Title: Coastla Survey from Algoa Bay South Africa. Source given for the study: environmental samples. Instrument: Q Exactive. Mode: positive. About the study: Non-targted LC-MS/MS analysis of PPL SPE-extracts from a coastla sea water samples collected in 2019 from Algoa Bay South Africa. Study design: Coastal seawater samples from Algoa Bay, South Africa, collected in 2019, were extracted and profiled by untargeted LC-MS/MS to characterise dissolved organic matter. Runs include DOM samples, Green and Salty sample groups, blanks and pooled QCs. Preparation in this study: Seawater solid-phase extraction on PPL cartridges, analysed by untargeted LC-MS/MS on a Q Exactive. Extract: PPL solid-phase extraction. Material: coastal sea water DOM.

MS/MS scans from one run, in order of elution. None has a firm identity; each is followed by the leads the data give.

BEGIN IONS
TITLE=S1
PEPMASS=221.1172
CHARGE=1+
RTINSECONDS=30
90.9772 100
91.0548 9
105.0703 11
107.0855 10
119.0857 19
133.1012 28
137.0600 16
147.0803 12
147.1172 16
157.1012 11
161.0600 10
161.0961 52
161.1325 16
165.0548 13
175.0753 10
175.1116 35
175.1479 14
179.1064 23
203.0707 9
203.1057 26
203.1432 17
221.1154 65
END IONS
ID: Precursor loses C2H2O to 179.1064, CH2O2 to 175.1116, C4H8 to 165.0548, C2H2O3 to 147.1172. By mass alone: 161.1325 C12H17+, 157.1012 C12H13+, 147.1172 C11H15+, 147.0803 C10H11O+, 137.0600 C8H9O2+, 119.0857 C9H11+, 107.0855 C8H11+, 105.0703 C8H9+. Formula: undetermined. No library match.

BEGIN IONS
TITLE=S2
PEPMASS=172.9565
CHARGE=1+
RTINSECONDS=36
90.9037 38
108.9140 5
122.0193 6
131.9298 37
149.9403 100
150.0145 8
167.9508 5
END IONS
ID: Likely inorganic or metal-containing ion. Confidence 0.80.

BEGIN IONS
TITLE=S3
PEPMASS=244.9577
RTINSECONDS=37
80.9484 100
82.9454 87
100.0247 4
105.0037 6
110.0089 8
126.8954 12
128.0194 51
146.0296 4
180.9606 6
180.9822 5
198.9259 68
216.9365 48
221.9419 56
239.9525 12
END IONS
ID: Likely inorganic or metal-containing ion. Confidence 0.80.

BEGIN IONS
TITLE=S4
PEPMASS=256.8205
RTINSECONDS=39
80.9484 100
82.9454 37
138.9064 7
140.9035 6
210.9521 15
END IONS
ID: Likely inorganic or metal-containing ion. Confidence 0.80.

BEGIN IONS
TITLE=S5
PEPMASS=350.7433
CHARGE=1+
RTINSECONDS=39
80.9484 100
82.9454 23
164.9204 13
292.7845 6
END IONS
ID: Likely inorganic or metal-containing ion. Confidence 0.80.

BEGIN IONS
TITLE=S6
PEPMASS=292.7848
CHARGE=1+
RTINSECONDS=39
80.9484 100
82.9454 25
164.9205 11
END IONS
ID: Likely inorganic or metal-containing ion. Confidence 0.80.

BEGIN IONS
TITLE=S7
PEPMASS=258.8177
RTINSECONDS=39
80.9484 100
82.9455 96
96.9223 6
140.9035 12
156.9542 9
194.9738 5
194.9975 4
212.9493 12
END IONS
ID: Likely inorganic or metal-containing ion. Confidence 0.80.

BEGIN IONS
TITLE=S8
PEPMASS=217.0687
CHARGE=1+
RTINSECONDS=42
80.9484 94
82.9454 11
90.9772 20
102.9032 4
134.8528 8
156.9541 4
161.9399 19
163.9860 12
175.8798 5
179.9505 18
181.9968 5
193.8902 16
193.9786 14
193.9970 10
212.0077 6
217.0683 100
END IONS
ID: Likely inorganic or metal-containing ion. Confidence 0.80.

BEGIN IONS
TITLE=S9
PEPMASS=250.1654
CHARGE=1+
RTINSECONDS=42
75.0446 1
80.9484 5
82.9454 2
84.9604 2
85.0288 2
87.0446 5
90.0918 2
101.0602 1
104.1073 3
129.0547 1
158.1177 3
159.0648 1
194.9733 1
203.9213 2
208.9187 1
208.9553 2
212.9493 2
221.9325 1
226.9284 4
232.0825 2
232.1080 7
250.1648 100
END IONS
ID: Precursor loses C6H10O4 to 104.1073. By mass alone: 158.1177 C8H16NO2+, 104.1073 C5H14NO+, 101.0602 C5H9O2+, 90.0918 C4H12NO+. Commonly read as 104.1073 (choline), though other structures fit. Formula: undetermined. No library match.

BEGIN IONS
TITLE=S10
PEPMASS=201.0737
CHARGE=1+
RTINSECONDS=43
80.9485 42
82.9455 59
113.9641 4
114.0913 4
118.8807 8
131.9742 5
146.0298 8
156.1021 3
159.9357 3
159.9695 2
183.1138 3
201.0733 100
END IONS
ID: Formula: undetermined. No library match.

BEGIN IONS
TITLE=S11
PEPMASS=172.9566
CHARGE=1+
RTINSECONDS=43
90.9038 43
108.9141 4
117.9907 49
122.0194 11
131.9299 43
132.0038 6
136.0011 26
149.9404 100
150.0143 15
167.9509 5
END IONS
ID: Likely inorganic or metal-containing ion. Confidence 0.80.

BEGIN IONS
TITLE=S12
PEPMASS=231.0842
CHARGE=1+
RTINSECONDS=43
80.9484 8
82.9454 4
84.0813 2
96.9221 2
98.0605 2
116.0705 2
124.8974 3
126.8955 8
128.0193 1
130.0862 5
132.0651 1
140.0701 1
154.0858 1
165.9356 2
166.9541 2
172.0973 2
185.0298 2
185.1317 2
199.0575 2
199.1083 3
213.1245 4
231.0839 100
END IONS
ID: Precursor loses CH4O to 199.0575. By mass alone: 154.0858 C8H12NO2+, 98.0605 C5H8NO+. Formula: undetermined. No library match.

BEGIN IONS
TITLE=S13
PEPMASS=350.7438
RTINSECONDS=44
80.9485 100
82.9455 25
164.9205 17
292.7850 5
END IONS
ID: Likely inorganic or metal-containing ion. Confidence 0.80.

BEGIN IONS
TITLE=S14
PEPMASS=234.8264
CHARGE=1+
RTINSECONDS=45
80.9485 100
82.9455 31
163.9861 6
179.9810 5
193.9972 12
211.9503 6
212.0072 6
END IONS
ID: Likely inorganic or metal-containing ion. Confidence 0.80.

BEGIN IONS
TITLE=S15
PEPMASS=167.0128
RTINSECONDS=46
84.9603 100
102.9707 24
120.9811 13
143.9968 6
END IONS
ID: Likely inorganic or metal-containing ion. Confidence 0.80.

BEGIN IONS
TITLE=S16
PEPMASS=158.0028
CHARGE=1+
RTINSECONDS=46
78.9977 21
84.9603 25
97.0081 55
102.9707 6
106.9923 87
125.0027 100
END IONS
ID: Reads as calcium adduct ion (CaC6H4N3+). Confidence 0.67.

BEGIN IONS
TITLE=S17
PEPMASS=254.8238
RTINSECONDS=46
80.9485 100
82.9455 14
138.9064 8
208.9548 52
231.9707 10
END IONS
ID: Likely inorganic or metal-containing ion. Confidence 0.80.

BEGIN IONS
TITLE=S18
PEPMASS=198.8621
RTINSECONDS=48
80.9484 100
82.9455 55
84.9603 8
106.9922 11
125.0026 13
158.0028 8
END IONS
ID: Likely inorganic or metal-containing ion. Confidence 0.80.

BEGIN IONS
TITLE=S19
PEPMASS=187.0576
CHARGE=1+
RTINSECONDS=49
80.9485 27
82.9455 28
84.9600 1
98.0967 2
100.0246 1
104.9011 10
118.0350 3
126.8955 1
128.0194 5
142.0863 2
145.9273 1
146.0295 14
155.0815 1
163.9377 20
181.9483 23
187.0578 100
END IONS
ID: Ion formula probably C6H12NaO5+. The call may need more than this one scan.

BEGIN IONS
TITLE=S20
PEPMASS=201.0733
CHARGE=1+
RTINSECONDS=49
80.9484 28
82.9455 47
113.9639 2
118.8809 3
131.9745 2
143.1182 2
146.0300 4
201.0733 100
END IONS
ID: Ion formula probably C7H14NaO5+. The call may need more than this one scan.

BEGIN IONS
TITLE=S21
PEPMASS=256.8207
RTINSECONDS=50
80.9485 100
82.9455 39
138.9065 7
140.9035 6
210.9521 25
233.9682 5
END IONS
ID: Likely inorganic or metal-containing ion. Confidence 0.80.

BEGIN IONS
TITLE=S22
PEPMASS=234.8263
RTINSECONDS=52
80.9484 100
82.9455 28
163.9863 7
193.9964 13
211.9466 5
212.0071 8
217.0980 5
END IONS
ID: Likely inorganic or metal-containing ion. This scan alone may not settle the call. Confidence 0.78.
